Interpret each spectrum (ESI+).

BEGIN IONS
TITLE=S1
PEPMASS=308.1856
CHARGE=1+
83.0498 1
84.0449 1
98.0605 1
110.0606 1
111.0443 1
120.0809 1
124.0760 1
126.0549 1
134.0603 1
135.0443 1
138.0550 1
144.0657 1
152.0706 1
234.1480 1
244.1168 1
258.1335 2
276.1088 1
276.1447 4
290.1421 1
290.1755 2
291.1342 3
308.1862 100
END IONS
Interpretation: C17H26NO4+; most likely C17H25NO4 as [M+H]+. No structure assigned. A better scan would help confirm this. Confidence 0.74. Observed at 41 s.
Peaks:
  m/z 83.0498 C5H7O+
  m/z 84.0449 C4H6NO+
  m/z 98.0605 C5H8NO+
  m/z 110.0606 C6H8NO+
  m/z 111.0443 C6H7O2+
  m/z 120.0809 C8H10N+
  m/z 124.0760 C7H10NO+
  m/z 126.0549 C6H8NO2+
  m/z 134.0603 C8H8NO+
  m/z 135.0443 C8H7O2+
  m/z 138.0550 C7H8NO2+
  m/z 144.0657 C6H10NO3+
  m/z 152.0706 C8H10NO2+
  m/z 290.1755 C17H24NO3+ loss of H2O
  m/z 308.1862 C17H26NO4+ precursor

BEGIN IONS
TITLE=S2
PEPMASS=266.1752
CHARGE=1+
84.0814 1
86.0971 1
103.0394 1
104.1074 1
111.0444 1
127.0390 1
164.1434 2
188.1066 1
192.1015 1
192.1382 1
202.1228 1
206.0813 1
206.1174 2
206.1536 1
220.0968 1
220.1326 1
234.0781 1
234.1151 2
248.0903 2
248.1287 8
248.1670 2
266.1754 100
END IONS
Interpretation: Best ion formula, uncertain: C15H24NO3+. Observed at 39 s.

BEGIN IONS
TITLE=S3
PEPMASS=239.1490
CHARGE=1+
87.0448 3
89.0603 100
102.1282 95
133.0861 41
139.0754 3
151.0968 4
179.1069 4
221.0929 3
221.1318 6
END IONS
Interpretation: Tentatively pentaethylene glycol, OCCOCCOCCOCCOCCO or a related isomer (C10H22O6, [M+H]+). Confidence 0.58. Observed at 41 s.
Possible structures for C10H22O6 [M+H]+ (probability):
  pentaethylene glycol, OCCOCCOCCOCCOCCO (0.43)
  other (0.57)
Peaks:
  m/z 89.0603 C4H9O2+
  m/z 133.0861 C6H13O3+

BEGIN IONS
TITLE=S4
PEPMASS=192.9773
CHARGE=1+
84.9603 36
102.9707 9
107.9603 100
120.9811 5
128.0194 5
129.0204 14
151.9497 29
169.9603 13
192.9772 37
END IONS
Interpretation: Likely calcium adduct ion: CaC3H4N3O3Na+. Confidence 0.76. Observed at 32 s.

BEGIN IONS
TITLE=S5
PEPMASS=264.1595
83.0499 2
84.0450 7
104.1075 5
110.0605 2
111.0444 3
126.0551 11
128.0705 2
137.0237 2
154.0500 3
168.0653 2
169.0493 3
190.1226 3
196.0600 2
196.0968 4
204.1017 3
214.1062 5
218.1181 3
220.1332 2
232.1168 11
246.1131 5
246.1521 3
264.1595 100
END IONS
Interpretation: Best ion formula, uncertain: C15H22NO3+. Confidence 0.76. Observed at 42 s.
Peaks:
  m/z 83.0499 C5H7O+
  m/z 84.0450 C4H6NO+
  m/z 104.1075 C5H14NO+
  m/z 110.0605 C6H8NO+
  m/z 111.0444 C6H7O2+
  m/z 126.0551 C6H8NO2+
  m/z 128.0705 C6H10NO2+
  m/z 137.0237 C7H5O3+
  m/z 154.0500 C7H8NO3+
  m/z 168.0653 C8H10NO3+ loss of C7H12
  m/z 190.1226 C12H16NO+ loss of C3H6O2
  m/z 196.0968 C10H14NO3+ loss of C5H8
  m/z 204.1017 C12H14NO2+ loss of C3H8O
  m/z 218.1181 C13H16NO2+ loss of C2H6O
  m/z 220.1332 C13H18NO2+ loss of C2H4O
  m/z 264.1595 C15H22NO3+ precursor

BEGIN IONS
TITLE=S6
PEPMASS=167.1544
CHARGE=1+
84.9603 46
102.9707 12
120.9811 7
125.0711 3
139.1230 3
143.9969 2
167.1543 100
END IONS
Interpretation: Likely inorganic or metal-containing ion. A better scan would help confirm this. Confidence 0.78. Observed at 30 s.

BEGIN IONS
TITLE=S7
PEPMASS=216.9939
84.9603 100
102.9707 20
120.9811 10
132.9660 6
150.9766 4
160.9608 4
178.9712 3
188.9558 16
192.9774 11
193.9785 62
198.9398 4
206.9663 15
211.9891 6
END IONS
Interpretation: Likely inorganic or metal-containing ion. Confidence 0.80. Observed at 33 s.

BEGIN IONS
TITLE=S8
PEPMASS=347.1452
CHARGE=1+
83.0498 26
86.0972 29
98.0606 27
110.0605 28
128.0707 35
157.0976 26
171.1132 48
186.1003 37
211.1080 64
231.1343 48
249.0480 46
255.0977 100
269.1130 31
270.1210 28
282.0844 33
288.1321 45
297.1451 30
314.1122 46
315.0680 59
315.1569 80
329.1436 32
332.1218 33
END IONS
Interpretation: Mass differences fit C6H8O6 to 171.1132. Low-mass fragments fit 171.1132 C8H15N2O2+, 157.0976 C7H13N2O2+, 128.0707 C6H10NO2+, 110.0605 C6H8NO+, 98.0606 C5H8NO+, 86.0972 C5H12N+, 83.0498 C5H7O+. Formula candidates: C14H23N2O8+ 0.25. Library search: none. Observed at 38 s.

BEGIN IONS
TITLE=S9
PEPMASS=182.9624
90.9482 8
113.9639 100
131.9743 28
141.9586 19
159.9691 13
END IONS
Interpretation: Likely inorganic or metal-containing ion. Confidence 0.80. Observed at 33 s.

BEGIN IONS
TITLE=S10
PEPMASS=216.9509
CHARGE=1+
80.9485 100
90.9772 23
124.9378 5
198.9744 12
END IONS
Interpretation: Likely inorganic or metal-containing ion. Confidence 0.80. Observed at 34 s.

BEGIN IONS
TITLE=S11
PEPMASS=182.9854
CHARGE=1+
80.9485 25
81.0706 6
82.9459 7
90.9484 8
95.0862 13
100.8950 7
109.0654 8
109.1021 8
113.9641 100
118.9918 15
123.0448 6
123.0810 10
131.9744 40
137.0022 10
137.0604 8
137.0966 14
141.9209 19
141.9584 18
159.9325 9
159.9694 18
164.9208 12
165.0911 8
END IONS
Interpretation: Likely inorganic or metal-containing ion. A better scan would help confirm this. Confidence 0.78. Observed at 35 s.

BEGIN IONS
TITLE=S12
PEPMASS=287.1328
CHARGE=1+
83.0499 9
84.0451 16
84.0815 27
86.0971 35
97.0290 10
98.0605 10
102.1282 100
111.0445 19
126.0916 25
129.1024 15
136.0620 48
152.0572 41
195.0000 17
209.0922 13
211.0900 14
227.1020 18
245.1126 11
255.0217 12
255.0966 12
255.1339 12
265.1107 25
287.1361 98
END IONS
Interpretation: Low-mass fragments fit 136.0620 C5H6N5+, 129.1024 C6H13N2O+, 111.0445 C6H7O2+, 98.0605 C5H8NO+, 97.0290 C5H5O2+, 86.0971 C5H12N+, 84.0815 C5H10N+, 84.0451 C4H6NO+, 83.0499 C5H7O+. Formula: undetermined. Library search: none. Observed at 37 s.

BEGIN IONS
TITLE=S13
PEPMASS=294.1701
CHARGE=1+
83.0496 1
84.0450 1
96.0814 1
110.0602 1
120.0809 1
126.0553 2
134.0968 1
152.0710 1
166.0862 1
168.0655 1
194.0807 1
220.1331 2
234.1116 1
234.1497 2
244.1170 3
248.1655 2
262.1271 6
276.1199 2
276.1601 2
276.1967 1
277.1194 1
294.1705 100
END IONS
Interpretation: Best ion formula, uncertain: C16H24NO4+. Confidence 0.54. Observed at 40 s.
Peaks:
  m/z 83.0496 C5H7O+
  m/z 84.0450 C4H6NO+
  m/z 96.0814 C6H10N+
  m/z 110.0602 C6H8NO+
  m/z 120.0809 C8H10N+
  m/z 126.0553 C6H8NO2+
  m/z 134.0968 C9H12N+
  m/z 152.0710 C8H10NO2+
  m/z 166.0862 C9H12NO2+
  m/z 168.0655 C8H10NO3+
  m/z 194.0807 C10H12NO3+
  m/z 220.1331 C13H18NO2+ loss of C3H6O2
  m/z 234.1497 C14H20NO2+ loss of C2H4O2
  m/z 248.1655 C15H22NO2+ loss of CH2O2
  m/z 276.1601 C16H22NO3+ loss of H2O
  m/z 294.1705 C16H24NO4+ precursor

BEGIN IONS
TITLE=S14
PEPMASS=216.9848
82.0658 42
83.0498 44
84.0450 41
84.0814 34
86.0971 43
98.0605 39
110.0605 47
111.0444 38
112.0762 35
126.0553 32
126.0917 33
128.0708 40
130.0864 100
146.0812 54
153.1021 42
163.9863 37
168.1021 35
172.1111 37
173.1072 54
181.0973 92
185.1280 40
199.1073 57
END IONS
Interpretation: Likely inorganic or metal-containing ion. A better scan would help confirm this. Confidence 0.78. Observed at 37 s.

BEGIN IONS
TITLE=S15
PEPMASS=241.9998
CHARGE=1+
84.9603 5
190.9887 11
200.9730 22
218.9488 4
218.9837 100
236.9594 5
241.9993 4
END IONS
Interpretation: Likely inorganic or metal-containing ion. Confidence 0.80. Observed at 34 s.

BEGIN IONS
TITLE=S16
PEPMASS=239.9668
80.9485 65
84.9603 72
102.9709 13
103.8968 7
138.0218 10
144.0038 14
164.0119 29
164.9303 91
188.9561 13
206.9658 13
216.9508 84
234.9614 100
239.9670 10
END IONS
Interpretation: Likely inorganic or metal-containing ion. Confidence 0.80. Observed at 34 s.

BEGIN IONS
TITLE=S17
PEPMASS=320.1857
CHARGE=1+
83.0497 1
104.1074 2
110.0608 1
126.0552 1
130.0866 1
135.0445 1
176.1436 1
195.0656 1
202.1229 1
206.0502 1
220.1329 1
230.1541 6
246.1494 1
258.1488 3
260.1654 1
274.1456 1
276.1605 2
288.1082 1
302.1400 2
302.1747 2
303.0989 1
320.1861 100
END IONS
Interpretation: Best ion formula, uncertain: C18H26NO4+. Confidence 0.85. Observed at 42 s.
Peaks:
  m/z 83.0497 C5H7O+
  m/z 104.1074 C5H14NO+
  m/z 110.0608 C6H8NO+
  m/z 126.0552 C6H8NO2+
  m/z 130.0866 C6H12NO2+
  m/z 135.0445 C8H7O2+
  m/z 176.1436 C12H18N+
  m/z 195.0656 C10H11O4+
  m/z 202.1229 C13H16NO+
  m/z 220.1329 C13H18NO2+
  m/z 230.1541 C15H20NO+ loss of C3H6O3
  m/z 246.1494 C15H20NO2+ loss of C3H6O2
  m/z 258.1488 C16H20NO2+ loss of C2H6O2
  m/z 260.1654 C16H22NO2+ loss of C2H4O2
  m/z 276.1605 C16H22NO3+ loss of C2H4O
  m/z 320.1861 C18H26NO4+ precursor

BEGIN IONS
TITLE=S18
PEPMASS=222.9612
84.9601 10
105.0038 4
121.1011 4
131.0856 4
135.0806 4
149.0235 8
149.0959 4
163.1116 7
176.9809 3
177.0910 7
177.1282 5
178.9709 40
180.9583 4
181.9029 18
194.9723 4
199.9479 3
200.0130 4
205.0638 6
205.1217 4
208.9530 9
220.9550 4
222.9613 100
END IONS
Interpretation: Likely inorganic or metal-containing ion. A better scan would help confirm this. Confidence 0.78. Observed at 32 s.

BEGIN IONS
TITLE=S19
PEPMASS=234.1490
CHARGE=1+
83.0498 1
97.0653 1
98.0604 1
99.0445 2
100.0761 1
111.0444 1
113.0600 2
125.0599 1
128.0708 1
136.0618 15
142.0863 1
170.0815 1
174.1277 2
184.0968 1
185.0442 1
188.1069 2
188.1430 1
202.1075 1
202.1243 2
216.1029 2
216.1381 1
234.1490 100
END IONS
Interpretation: Best ion formula, uncertain: C14H20NO2+. Observed at 39 s.

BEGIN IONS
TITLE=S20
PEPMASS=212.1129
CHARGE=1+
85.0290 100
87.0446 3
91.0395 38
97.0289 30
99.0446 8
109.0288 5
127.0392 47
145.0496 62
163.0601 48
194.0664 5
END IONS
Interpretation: Tentatively Methyl beta-galactoside, COC1OC(CO)C(O)C(O)C1O or a related isomer (C7H14O6, [M+NH4]+). Likely class: Organooxygen compounds. Confidence 0.51. Observed at 43 s.
Possible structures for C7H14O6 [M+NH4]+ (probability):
  Methyl beta-galactoside, COC1OC(CO)C(O)C(O)C1O (0.51)
  1-(5-hydroxy-4-methoxy-1,3-dioxan-2-yl)ethane-1,2-diol, COC1OC(C(O)CO)OCC1O (0.11)
  other (0.38)
Peaks:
  m/z 85.0290 C4H5O2+
  m/z 91.0395 C3H7O3+
  m/z 97.0289 C5H5O2+
  m/z 99.0446 C5H7O2+
  m/z 109.0288 C6H5O2+
  m/z 127.0392 C6H7O3+ loss of CH11NO3
  m/z 145.0496 C6H9O4+ loss of CH9NO2
  m/z 163.0601 C6H11O5+ loss of CH7NO

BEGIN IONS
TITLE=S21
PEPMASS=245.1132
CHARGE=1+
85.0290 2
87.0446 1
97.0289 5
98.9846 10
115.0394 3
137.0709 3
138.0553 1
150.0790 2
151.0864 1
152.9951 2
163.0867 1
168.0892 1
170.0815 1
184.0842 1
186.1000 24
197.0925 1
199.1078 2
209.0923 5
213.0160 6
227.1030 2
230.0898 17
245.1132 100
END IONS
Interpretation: Likely Palythine, COC1=C(NCC(=O)O)CC(O)(CO)CC1=N (C10H16N2O5, [M+H]+). Likely class: Carboxylic acids and derivatives. Confidence 0.76. Observed at 44 s.
Possible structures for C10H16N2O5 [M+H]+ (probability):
  Palythine, COC1=C(NCC(=O)O)CC(O)(CO)CC1=N (0.76)
  other (0.24)
Peaks:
  m/z 85.0290 C4H5O2+
  m/z 97.0289 C5H5O2+
  m/z 115.0394 C5H7O3+
  m/z 137.0709 C7H9N2O+
  m/z 151.0864 C8H11N2O+ loss of C2H6O4
  m/z 197.0925 C9H13N2O3+ loss of CH4O2
  m/z 199.1078 C9H15N2O3+ loss of CH2O2
  m/z 209.0923 C10H13N2O3+ loss of 2 H2O
  m/z 227.1030 C10H15N2O4+ loss of H2O
  m/z 230.0898 C9H14N2O5+•
  m/z 245.1132 C10H17N2O5+ precursor

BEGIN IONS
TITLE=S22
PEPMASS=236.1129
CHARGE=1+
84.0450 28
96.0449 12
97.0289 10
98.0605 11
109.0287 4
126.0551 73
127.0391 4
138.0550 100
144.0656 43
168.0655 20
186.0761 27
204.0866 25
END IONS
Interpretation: [M+H]+ of C9H17NO6; probably Methyl 2-acetamido-2-deoxy-glucopyranoside, COC1OC(CO)C(O)C(O)C1NC(C)=O or a near isomer. Confidence 0.78. Observed at 43 s.
Peaks:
  m/z 84.0450 C4H6NO+
  m/z 96.0449 C5H6NO+
  m/z 97.0289 C5H5O2+
  m/z 98.0605 C5H8NO+
  m/z 126.0551 C6H8NO2+
  m/z 127.0391 C6H7O3+
  m/z 138.0550 C7H8NO2+ loss of C2H10O4
  m/z 144.0656 C6H10NO3+ loss of C3H8O3
  m/z 168.0655 C8H10NO3+ loss of CH8O3
  m/z 186.0761 C8H12NO4+ loss of CH6O2
  m/z 204.0866 C8H14NO5+ loss of CH4O

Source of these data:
Source given for the study: environmental samples
Mass spectrometer: Q Exactive
Preparation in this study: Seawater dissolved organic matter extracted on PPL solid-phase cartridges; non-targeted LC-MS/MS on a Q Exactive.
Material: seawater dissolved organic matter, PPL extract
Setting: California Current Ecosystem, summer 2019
Extract: PPL solid-phase extraction
Data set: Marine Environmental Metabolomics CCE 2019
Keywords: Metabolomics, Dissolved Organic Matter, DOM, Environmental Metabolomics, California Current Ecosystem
